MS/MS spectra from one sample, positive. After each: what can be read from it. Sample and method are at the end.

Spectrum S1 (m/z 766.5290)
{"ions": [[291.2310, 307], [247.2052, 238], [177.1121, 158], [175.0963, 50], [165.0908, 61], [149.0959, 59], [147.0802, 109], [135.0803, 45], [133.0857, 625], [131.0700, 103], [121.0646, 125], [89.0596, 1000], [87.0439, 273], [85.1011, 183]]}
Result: [M+NH4]+ of C39H72O13; a weak lead is CCCCCCCCCc1ccc(OCCOCCOCCOCCOCCOCCOCCOCCOCCOCCOCCOCCO)cc1 or something close to it. Observed at 5.5 min.
Ranked candidates for C39H72O13 [M+NH4]+: 33% CCCCCCCCCc1ccc(OCCOCCOCCOCCOCCOCCOCCOCCOCCOCCOCCOCCO)cc1 | 4% CCCCCCC(C)(C)c1ccc(OCCOCCOCCOCCOCCOCCOCCOCCOCCOCCOCCOCCO)cc1 | 63% none of these

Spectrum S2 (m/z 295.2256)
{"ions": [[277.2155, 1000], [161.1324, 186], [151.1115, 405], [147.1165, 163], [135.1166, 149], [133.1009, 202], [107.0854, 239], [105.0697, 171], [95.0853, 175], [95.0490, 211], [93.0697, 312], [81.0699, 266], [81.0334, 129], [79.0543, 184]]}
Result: Mass differences fit H2O to 277.2155. Tentatively the lipid FA 18:3;O (C18H30O3, [M+H]+). Observed at 5.4 min.

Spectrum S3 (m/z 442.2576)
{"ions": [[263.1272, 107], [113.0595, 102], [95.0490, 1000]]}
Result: Tentative composition C26H36NO5+. A better scan would help confirm this. Observed at 5.5 min.

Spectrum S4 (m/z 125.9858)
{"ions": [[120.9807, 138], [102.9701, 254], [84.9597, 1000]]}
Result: Probably not a sample metabolite as such: calcium adduct ion, CaC3H4NO2+. Observed at 5.5 min.

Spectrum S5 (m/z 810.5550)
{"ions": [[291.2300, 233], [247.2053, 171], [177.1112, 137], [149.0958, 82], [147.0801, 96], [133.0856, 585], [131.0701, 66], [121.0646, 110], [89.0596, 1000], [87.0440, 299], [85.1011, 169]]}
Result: [M+NH4]+ of C41H76O14; a weak lead is CCCCCCCCCc1ccc(OCCOCCOCCOCCOCCOCCOCCOCCOCCOCCOCCOCCOCCO)cc1 or something close to it. Observed at 5.5 min.
Ranked candidates for C41H76O14 [M+NH4]+: 23% CCCCCCCCCc1ccc(OCCOCCOCCOCCOCCOCCOCCOCCOCCOCCOCCOCCOCCO)cc1 | 5% CCCCCCC(C)(C)c1ccc(OCCOCCOCCOCCOCCOCCOCCOCCOCCOCCOCCOCCOCCO)cc1 | 5% CCC(C)CCC(CC)c1ccc(OCCOCCOCCOCCOCCOCCOCCOCCOCCOCCOCCOCCOCCO)cc1 | 3% CCCCCC(C)(CC)c1ccc(OCCOCCOCCOCCOCCOCCOCCOCCOCCOCCOCCOCCOCCO)cc1 | 64% none of these

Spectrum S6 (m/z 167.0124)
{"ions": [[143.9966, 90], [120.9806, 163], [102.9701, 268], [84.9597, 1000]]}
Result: Reads as inorganic or metal-containing ion. Observed at 5.5 min.

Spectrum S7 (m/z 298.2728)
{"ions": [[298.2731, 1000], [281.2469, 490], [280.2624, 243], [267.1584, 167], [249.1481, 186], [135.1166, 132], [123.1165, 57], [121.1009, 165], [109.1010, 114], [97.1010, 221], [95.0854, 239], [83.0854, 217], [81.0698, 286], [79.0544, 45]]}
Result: Mass differences fit NH3 to 281.2469, H2O to 280.2624. Fragments: 281.2469 C18H33O2+, 280.2624 C18H34NO+, 97.1010 C7H13+, 95.0854 C7H11+, 83.0854 C6H11+, 81.0698 C6H9+. Tentatively the lipid NAE 16:1 (C18H35NO2, [M+H]+). Observed at 5.4 min.

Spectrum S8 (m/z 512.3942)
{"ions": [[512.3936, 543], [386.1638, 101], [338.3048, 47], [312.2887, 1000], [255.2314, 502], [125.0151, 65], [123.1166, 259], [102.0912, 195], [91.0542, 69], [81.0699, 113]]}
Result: Main product ions: 312.2887 C19H38NO2+, 255.2314 C16H31O2+, 123.1166 C9H15+. Likely formula C29H53NO6 ([M+H]+, ion C29H54NO6+). Observed at 5.3 min.
Ranked candidates for C29H53NO6 [M+H]+: 17% CCCCCCCCCCCCCC(=O)OCCN1C(C)(C)CC(OC(=O)CCC(=O)O)CC1(C)C (in silico) | 83% none of these

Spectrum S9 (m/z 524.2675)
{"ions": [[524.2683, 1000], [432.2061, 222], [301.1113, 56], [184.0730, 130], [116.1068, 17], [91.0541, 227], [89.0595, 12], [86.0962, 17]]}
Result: Small ions: 116.1068 C6H14NO+, 91.0541 C7H7+, 89.0595 C4H9O2+, 86.0962 C5H12N+. Tentative formulas, best first: C27H44NO5P2+ (100% of fragment height). Observed at 5.5 min.

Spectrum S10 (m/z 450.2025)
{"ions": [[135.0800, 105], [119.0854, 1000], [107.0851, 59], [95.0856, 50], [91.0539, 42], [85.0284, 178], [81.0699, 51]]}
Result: Small ions: 135.0800 C9H11O+, 119.0854 C9H11+, 107.0851 C8H11+, 85.0284 C4H5O2+, 81.0699 C6H9+. Tentative formulas, best first: C23H33NO6P+ (100% of fragment height); C25H28N3O5+ (100% of fragment height). Observed at 5.4 min.

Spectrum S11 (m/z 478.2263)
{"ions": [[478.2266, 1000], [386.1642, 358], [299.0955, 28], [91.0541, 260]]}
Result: Tentative composition C34H28N3+. Observed at 5.3 min.
Ranked candidates for C34H27N3 [M+H]+: 10% Nc1c2c(nc3c1c(-c1ccccc1)c(-c1ccccc1)n3Cc1ccccc1)-c1ccccc1CC2 | 90% none of these

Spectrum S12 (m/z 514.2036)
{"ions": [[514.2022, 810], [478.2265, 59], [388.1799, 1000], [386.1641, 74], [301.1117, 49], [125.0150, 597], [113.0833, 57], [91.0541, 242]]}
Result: Tentative composition C25H33NNaO9+. Another ion of the same compound would help confirm this. Much of the strong signal is not assigned to this ion. Observed at 5.5 min.

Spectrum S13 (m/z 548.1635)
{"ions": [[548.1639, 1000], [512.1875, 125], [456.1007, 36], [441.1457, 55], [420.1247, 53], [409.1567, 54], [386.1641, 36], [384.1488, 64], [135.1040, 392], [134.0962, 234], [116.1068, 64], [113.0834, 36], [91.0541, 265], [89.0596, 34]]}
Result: Mass differences fit HCl to 512.1875. Small ions: 134.0962 C9H12N+, 116.1068 C6H14NO+, 91.0541 C7H7+, 89.0596 C4H9O2+. Observed at 5.4 min.

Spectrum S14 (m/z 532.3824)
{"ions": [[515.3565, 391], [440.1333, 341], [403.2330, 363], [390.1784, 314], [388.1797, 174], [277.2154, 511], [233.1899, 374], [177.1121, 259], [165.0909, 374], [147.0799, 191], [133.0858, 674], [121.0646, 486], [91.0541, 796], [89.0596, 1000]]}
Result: Mass differences fit NH3 to 515.3565. [M+NH4]+ of C28H50O8, probably CC(C)(C)CC(C)(C)c1ccc(OCCOCCOCCOCCOCCOCCOCCO)cc1. Class: Benzene and substituted derivatives. Observed at 5.3 min.
Ranked candidates for C28H50O8 [M+NH4]+: 75% CC(C)(C)CC(C)(C)c1ccc(OCCOCCOCCOCCOCCOCCOCCO)cc1 | 25% none of these

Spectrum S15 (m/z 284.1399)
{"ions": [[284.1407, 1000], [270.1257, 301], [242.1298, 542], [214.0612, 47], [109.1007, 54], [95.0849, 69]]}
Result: Mass differences fit C2H2O to 242.1298. Tentative composition C15H23ClNO2+. A better scan would help confirm this. Observed at 5.5 min.

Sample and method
Species: Homo sapiens
MS platform: Q Exactive
Preparation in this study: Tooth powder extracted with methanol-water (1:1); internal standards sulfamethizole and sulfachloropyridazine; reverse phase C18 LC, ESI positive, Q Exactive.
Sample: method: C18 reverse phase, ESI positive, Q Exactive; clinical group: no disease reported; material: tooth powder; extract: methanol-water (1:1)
Data set: phase2 1000 teeth
MassIVE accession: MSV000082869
